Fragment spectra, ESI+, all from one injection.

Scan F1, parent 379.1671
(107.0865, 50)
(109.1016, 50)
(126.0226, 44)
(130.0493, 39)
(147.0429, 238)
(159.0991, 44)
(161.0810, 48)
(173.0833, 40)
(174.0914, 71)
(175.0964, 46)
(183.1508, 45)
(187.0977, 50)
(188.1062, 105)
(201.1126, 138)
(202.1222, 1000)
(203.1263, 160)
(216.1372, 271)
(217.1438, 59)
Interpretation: Likely formula C19H26N2O4S ([M+H]+, ion C19H27N2O4S+). This scan alone may not settle the call. (p = 0.72). RT 2.2 min.
Peaks:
  109.1016 C8H13+
  126.0226 C2H8NO3S+
  147.0429 C9H7O2+
  161.0810 C7H13O4+
  174.0914 C11H12NO+
  175.0964 C8H15O4+
  188.1062 C12H14NO+ (loss of C7H13NO3S)
  201.1126 C10H17O4+ (loss of C9H10N2S)
  202.1222 C13H16NO+ (loss of C6H11NO3S)
  216.1372 C14H18NO+ (loss of C5H9NO3S)
  217.1438 C11H21O4+ (loss of C8H6N2S)

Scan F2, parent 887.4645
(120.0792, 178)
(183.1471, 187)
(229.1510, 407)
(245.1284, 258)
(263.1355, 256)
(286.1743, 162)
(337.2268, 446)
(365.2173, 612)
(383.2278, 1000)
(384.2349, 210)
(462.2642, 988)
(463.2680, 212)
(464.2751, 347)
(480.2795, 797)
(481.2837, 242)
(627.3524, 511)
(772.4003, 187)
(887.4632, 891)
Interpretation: Likely formula C46H62N8O10 ([M+H]+, ion C46H63N8O10+). (p = 0.86). RT 2.2 min.
Ranked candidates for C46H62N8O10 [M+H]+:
  CCC(C)C(NC(=O)C1CCCN1C(=O)CNC(=O)C1CCCN1C(=O)C(Cc1ccccc1)NC(=O)C1CCCN1C(=O)C(N)Cc1ccc(O)cc1)C(=O)N1CCCC1C(=O)O, p=0.38
  CC(C)CC(NC(=O)C1CCCN1C(=O)CNC(=O)C1CCCN1C(=O)C(Cc1ccccc1)NC(=O)C1CCCN1C(=O)C(N)Cc1ccc(O)cc1)C(=O)N1CCCC1C(=O)O (in silico), p=0.03
  other, p=0.59
Peaks:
  245.1284 C14H17N2O2+
  337.2268 C22H29N2O+
  887.4632 C46H63N8O10+ precursor

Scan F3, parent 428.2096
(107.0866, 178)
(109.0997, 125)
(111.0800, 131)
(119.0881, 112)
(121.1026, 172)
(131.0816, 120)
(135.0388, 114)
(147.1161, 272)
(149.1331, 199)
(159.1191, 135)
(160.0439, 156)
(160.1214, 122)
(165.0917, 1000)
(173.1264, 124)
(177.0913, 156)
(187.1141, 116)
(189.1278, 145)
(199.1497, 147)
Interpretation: The ion is C21H34NO6S+. This scan alone may not settle the call. RT 2.3 min.

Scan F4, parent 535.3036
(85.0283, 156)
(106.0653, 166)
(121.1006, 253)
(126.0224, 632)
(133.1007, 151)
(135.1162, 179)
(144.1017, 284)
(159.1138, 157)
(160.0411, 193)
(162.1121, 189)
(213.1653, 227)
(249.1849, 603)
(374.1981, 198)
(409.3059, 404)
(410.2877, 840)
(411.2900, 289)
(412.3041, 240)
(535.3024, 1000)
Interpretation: Likely formula C25H46N2O8S ([M+H]+, ion C25H47N2O8S+). Likely class: Fatty Acyls. (p = 0.78). RT 2.3 min.
Ranked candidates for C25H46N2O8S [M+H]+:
  C[N+](C)(C)CC(CC(=O)[O-])OC(=O)CCCCCCCC=CCCCCCC(=O)NCCS(=O)(=O)O (in silico), p=0.22
  other, p=0.78
Peaks:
  85.0283 C4H5O2+
  106.0653 C7H8N+
  121.1006 C9H13+
  126.0224 C2H8NO3S+
  133.1007 C10H13+
  135.1162 C10H15+
  144.1017 C7H14NO2+
  162.1121 C7H16NO3+
  249.1849 C16H25O2+
  374.1981 C18H32NO5S+ (loss of C7H15NO3)
  409.3059 C23H41N2O4+ (loss of C2H6O4S)
  410.2877 C23H40NO5+ (loss of C2H7NO3S)
  412.3041 C23H42NO5+ (loss of C2H5NO3S)
  535.3024 C25H47N2O8S+ precursor

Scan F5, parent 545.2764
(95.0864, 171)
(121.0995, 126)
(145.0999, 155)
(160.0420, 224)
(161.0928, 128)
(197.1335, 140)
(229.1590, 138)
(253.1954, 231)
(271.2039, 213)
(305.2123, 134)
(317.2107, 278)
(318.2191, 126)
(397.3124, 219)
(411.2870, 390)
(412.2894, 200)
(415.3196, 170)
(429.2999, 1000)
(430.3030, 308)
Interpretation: Unassigned. RT 2.3 min.

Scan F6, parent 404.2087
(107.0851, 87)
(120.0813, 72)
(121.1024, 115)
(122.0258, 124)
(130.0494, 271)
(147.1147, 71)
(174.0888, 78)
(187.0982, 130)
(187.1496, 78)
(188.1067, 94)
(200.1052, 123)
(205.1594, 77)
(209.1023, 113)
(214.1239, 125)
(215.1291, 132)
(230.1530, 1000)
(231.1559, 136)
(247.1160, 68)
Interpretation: Tentative composition C19H34NO6S+. This scan alone may not settle the call. RT 2.3 min.

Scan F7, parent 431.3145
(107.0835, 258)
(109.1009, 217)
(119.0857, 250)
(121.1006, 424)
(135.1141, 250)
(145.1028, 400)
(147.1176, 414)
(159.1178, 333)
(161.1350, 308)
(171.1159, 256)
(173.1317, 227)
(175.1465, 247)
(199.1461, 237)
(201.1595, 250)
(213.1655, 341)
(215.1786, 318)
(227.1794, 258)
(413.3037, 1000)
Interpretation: Likely CC(CCCC(CO)C(=O)O)C1CCC2C3C(O)CC4CC(O)CCC4(C)C3CC(O)C12C or a close isomer (C27H46O6, [M+H-2H2O]+). RT 2.3 min.

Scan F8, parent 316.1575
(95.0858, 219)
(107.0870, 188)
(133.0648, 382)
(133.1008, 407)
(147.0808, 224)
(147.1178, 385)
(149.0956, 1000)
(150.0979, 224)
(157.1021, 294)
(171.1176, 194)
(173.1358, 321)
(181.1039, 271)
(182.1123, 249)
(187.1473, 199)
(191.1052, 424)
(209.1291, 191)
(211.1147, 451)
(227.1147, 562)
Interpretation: Tentative composition C15H26NO4S+. (p = 0.80). RT 2.3 min.
Peaks:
  95.0858 C7H11+
  133.0648 C9H9O+ (loss of C6H17NO3S)
  133.1008 C10H13+ (loss of C5H13NO4S)
  147.0808 C10H11O+ (loss of C5H15NO3S)
  149.0956 C10H13O+ (loss of C5H13NO3S)
  173.1358 C10H21S+ (loss of C5H5NO4)
  181.1039 C11H17S+ (loss of C4H9NO4)
  187.1473 C14H19+ (loss of CH7NO4S)
  211.1147 C12H19OS+ (loss of C3H7NO3)
  227.1147 C11H17NO4+•

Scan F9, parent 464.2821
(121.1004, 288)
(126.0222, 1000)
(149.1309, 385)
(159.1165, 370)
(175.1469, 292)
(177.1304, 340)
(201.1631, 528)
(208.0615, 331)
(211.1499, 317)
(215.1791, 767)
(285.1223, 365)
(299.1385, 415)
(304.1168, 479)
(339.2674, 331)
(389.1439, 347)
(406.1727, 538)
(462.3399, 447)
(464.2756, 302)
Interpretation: Tentatively CC(CCC(=O)NCCS(=O)(=O)O)C1CCC2C3CC=C4CC(O)CCC4(C)C3CCC12C or a related isomer (C26H43NO5S, [M+H-H2O]+). RT 2.4 min.

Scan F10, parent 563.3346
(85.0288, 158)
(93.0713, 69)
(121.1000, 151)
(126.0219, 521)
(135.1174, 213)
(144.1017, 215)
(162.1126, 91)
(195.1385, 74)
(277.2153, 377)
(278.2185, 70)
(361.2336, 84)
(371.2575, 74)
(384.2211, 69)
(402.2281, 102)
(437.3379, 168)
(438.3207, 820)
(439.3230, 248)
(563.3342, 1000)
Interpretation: Tentative composition C27H51N2O8S+. (p = 0.72). RT 2.4 min.
Ranked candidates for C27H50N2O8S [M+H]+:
  C[N+](C)(C)CC(CC(=O)[O-])OC(=O)CCCCCCCC=CCCCCCCCC(=O)NCCS(=O)(=O)O (in silico), p=0.18
  other, p=0.82
Peaks:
  85.0288 C4H5O2+
  121.1000 C9H13+
  126.0219 C2H8NO3S+
  135.1174 C10H15+
  144.1017 C7H14NO2+
  162.1126 C7H16NO3+
  195.1385 C12H19O2+
  277.2153 C18H29O2+
  361.2336 C17H33N2O6+
  371.2575 C24H35O3+ (loss of C3H16N2O5S)
  384.2211 C20H34NO4S+ (loss of C7H17NO4)
  402.2281 C20H36NO5S+ (loss of C7H15NO3)
  438.3207 C25H44NO5+ (loss of C2H7NO3S)
  563.3342 C27H51N2O8S+ precursor

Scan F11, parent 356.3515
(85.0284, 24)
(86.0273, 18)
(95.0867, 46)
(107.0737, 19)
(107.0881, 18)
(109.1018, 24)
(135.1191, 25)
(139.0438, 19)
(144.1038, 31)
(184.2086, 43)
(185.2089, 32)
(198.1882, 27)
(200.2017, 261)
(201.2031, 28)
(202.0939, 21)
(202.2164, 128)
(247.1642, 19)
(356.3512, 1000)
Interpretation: Tentative composition C22H46NO2+. RT 2.4 min.

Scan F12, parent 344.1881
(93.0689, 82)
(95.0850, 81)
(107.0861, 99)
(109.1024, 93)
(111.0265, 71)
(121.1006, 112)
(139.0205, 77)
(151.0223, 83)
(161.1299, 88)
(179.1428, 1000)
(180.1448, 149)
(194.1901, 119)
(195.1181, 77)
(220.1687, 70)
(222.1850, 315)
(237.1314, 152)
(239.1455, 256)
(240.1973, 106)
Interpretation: Tentative composition C17H30NO4S+. (p = 0.80). RT 2.4 min.
Ranked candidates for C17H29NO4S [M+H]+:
  CCC12CC3CC(O)(C1)CC(C(=O)NCCS(=O)(=O)CC)(C3)C2, p=0.10
  other, p=0.90
Peaks:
  93.0689 C7H9+
  95.0850 C7H11+
  107.0861 C8H11+
  111.0265 C6H7S+
  121.1006 C9H13+
  139.0205 C7H7OS+
  179.1428 C12H19O+ (loss of C5H11NO3S)
  194.1901 C13H24N+ (loss of C4H6O4S)
  220.1687 C14H22NO+ (loss of C3H8O3S)
  222.1850 C14H24NO+ (loss of C3H6O3S)
  237.1314 C14H21OS+ (loss of C3H9NO3)
  239.1455 C14H23OS+ (loss of C3H7NO3)

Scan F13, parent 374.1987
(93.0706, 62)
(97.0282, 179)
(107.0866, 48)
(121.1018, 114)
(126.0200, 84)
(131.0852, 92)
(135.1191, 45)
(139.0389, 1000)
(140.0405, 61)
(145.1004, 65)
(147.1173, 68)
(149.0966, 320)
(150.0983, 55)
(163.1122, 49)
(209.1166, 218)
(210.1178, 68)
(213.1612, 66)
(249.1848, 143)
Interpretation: Fragments with one fitting formula: 149.0966 C10H13O+, 147.1173 C11H15+, 145.1004 C11H13+, 139.0389 C7H7O3+, 131.0852 C10H11+, 97.0282 C5H5O2+. RT 2.4 min.

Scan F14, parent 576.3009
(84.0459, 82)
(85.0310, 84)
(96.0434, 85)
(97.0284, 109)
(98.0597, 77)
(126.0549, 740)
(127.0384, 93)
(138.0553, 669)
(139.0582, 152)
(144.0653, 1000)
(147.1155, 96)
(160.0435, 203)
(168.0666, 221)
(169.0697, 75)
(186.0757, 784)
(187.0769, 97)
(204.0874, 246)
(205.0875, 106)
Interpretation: Tentative composition C27H46NO12+. (p = 0.75). RT 2.5 min.
Peaks:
  96.0434 C5H6NO+
  97.0284 C5H5O2+
  98.0597 C5H8NO+
  126.0549 C6H8NO2+
  127.0384 C6H7O3+
  138.0553 C7H8NO2+
  144.0653 C6H10NO3+
  147.1155 C11H15+
  186.0757 C8H12NO4+
  205.0875 C15H11N+•

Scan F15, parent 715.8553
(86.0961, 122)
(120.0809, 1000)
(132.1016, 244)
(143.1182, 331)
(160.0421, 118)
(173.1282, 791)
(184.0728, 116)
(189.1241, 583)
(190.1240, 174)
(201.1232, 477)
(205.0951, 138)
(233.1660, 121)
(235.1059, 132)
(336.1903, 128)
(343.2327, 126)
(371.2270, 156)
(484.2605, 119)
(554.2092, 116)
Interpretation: Fragments with one fitting formula: 173.1282 C8H17N2O2+, 143.1182 C7H15N2O+, 132.1016 C6H14NO2+, 120.0809 C8H10N+, 86.0961 C5H12N+. Often a marker: 120.0809 (phenylalanine immonium); isomers are possible. RT 2.5 min.

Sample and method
Species: Mus musculus
Instrument: impact
Genotype: ApoE knockout
Material: feces
Title: ApoE-Knockout Mice Hypoxia Antibiotics
Accession: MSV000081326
